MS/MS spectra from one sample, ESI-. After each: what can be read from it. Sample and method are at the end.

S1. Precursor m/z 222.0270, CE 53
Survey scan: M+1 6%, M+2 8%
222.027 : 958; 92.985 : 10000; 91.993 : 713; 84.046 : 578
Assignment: Mass differences fit C5H7NO3 to 92.985. Main product ions: 92.985 C2H5S2-, 84.046 C4H6NO-. Ion C7H12NO3S2-, likely [M-H]- of C7H13NO3S2; structure open. Class: Carboxylic acids and derivatives. Observed at 1.5 min.
Possible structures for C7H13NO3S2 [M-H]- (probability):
2-acetamido-3-(methylsulfanylmethylsulfanyl)propanoic acid, CSCSCC(NC(C)=O)C(=O)O 48%
CCSSCC(NC(C)=O)C(=O)O (in silico) 3%
other 49%

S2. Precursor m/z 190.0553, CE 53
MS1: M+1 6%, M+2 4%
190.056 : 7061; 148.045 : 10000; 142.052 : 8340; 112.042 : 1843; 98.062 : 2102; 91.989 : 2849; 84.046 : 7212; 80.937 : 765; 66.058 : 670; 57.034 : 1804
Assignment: Mass differences fit C2H2O to 148.045, CH4S to 142.052. Small ions: 57.034 C3H5O-. Observed at 1.5 min.

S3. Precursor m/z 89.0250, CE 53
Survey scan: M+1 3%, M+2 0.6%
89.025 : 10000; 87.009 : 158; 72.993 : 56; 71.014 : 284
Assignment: Mass differences fit H2O to 71.014. Peaks explained: 72.993 C2HO3-, 71.014 C3H3O2-. Ion C3H5O3-, likely [M-H]- of C3H6O3; structure open. Observed at 1.5 min.
Possible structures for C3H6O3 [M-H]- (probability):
Lactic acid, CC(O)C(=O)O 24%
1,1-dihydroxypropan-2-one, CC(=O)C(O)O 8%
Dihydroxyacetone, O=C(CO)CO 6%
prop-2-ene-1,1,2-triol, C=C(O)C(O)O 5%
3,3-dihydroxypropanal, O=CCC(O)O 4%
other 53%

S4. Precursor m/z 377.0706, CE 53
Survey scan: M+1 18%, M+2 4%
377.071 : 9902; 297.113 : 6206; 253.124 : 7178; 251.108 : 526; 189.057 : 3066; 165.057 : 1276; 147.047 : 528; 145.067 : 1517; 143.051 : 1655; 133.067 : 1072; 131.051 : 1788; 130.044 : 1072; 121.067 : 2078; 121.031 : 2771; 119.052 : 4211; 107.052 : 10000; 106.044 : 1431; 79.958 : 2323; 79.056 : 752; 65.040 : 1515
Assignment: Mass differences fit SO3 to 297.113. Fragments: 297.113 C18H17O4-, 253.124 C17H17O2-, 189.057 C11H9O3-. Ion C18H17O7S-, likely [M-H]- of C18H18O7S; structure open. Observed at 1.5 min.

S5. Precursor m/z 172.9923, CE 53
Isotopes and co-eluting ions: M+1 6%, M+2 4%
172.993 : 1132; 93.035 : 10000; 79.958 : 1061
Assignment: Mass differences fit SO3 to 93.035. Ion C6H5O4S-, likely [M-H]- of C6H6O4S; structure open. Observed at 1.5 min.
Possible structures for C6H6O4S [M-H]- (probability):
O-phenolsulfonic acid, O=S(=O)(O)c1ccccc1O 20%
Phenylsulfate, O=S(=O)(O)Oc1ccccc1 18%
Phenolsulfonic acid, O=S(=O)(O)c1ccc(O)cc1 9%
m-Phenolsulfonic acid, O=S(=O)(O)c1cccc(O)c1 9%
4-oxocyclohexa-1,5-diene-1-sulfonic acid, O=C1C=CC(S(=O)(=O)O)=CC1 8%
other 36%

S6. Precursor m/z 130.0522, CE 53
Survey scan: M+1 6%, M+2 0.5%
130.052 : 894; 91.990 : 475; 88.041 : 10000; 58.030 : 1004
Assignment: Mass differences fit C2H2O to 88.041. Small ions: 58.030 C2H4NO-. Observed at 1.6 min.

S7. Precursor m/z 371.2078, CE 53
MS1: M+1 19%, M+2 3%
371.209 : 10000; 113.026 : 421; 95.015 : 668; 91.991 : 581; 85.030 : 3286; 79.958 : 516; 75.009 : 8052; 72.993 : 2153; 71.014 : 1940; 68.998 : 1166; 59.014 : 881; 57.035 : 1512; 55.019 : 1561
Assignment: Assigned ions: 85.030 C4H5O2-, 75.009 C2H3O3-, 72.993 C2HO3-, 71.014 C3H3O2-. Best ion formula, uncertain: C19H31O7-. Observed at 1.6 min.

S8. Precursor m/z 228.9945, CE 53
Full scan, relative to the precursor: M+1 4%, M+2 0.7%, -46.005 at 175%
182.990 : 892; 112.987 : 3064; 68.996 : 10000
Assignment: Main product ions: 182.990 C3HF6O2-, 68.996 CF3-. Best ion formula, uncertain: C4H3F6O4-. Observed at 1.6 min.

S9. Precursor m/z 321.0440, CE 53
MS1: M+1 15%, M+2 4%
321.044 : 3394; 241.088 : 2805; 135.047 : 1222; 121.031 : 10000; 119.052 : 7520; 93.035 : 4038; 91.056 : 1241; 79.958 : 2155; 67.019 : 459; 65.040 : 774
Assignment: Mass differences fit SO3 to 241.088. Fragments: 241.088 C15H13O3-, 93.035 C6H5O-. Composition C15H13O6S-; not identified further. Observed at 1.6 min.

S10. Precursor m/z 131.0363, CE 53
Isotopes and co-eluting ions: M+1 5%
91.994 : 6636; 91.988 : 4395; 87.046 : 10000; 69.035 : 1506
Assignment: Mass differences fit CO2 to 87.046. Peaks explained: 87.046 C4H7O2-, 69.035 C4H5O-. Ion C5H7O4-, likely [M-H]- of C5H8O4; structure open. Observed at 1.6 min.
Possible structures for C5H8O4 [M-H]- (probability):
2-hydroxy-2-methyl-3-oxobutanoic acid, CC(=O)C(C)(O)C(=O)O 7%
Glutaric acid, O=C(O)CCCC(=O)O 7%
Methylsuccinic acid, CC(CC(=O)O)C(=O)O 7%
other 79%

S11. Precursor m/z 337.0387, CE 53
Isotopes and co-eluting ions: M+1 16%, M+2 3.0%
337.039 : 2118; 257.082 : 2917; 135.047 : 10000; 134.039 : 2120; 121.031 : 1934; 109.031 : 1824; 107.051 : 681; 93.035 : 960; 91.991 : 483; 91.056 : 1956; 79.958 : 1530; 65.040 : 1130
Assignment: Mass differences fit SO3 to 257.082. Peaks explained: 257.082 C15H13O4-, 91.056 C7H7-, 65.040 C5H5-. Ion C15H13O7S-, likely [M-H]- of C15H14O7S; structure open. Observed at 1.7 min.

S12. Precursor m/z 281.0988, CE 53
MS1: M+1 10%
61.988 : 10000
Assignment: Composition C9H17N2O8-; not identified further. This scan alone may not settle the call. Observed at 1.7 min.

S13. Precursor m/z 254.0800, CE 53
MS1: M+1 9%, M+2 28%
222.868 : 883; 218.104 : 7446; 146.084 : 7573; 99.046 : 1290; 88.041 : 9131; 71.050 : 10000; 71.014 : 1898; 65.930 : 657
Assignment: Mass differences fit HCl to 218.104. [M+Cl]- of C9H17NO5, probably pantothenic acid, CC(C)(CO)C(O)C(=O)NCCC(=O)O. Class: Organooxygen compounds. Observed at 1.7 min.
Possible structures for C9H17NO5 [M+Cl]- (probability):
pantothenic acid, CC(C)(CO)C(O)C(=O)NCCC(=O)O 86%
other 14%

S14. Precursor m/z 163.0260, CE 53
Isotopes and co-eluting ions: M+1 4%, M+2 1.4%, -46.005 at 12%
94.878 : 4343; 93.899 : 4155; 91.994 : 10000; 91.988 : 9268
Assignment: Likely inorganic or metal-containing ion. Observed at 1.7 min.

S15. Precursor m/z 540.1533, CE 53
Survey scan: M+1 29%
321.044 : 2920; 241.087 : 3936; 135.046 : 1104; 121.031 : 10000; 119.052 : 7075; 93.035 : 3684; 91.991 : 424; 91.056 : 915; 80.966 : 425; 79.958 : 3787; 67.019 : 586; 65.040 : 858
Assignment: Small ions: 67.019 C4H3O-, 65.040 C5H5-. Observed at 1.7 min.

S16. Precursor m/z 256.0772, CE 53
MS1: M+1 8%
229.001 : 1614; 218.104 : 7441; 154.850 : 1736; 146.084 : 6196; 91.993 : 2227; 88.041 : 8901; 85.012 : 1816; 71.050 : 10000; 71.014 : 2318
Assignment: [M+Cl]- of C9H17NO5, probably pantothenic acid, CC(C)(CO)C(O)C(=O)NCCC(=O)O. Class: Organooxygen compounds. What was isolated is the M+2 isotope of that ion. Observed at 1.7 min.

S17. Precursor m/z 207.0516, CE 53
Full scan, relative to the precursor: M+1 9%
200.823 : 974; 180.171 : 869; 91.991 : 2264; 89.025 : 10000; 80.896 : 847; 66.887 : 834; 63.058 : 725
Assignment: Best ion formula, uncertain: C7H11O7-. This scan alone may not settle the call. Observed at 1.7 min.

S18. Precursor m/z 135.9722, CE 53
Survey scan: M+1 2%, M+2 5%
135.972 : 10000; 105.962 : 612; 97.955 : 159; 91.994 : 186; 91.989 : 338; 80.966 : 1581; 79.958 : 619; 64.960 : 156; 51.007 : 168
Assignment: Likely inorganic or metal-containing ion. Observed at 1.8 min.

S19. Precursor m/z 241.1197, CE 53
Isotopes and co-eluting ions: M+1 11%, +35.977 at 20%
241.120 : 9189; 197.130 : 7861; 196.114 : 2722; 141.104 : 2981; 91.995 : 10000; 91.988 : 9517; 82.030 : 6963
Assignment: Mass differences fit CO2 to 197.130. Composition C11H17N2O4-; not identified further. This scan alone may not settle the call. Observed at 1.8 min.

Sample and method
Species: Mus musculus
MS platform: Thermo Q Exactive Orbitrap
Study design: Tests whether hypothalamic signalling changes the gut environment. Male mice received intracerebroventricular leptin or saline, and duodenal content was profiled by metabolomics four hours later.
Dose: 3 µg per mouse
Treatment: intracerebroventricular leptin
Material: duodenum intestinal content
Time: 4 h after injection
Sample: treatment group: Leptin
Project: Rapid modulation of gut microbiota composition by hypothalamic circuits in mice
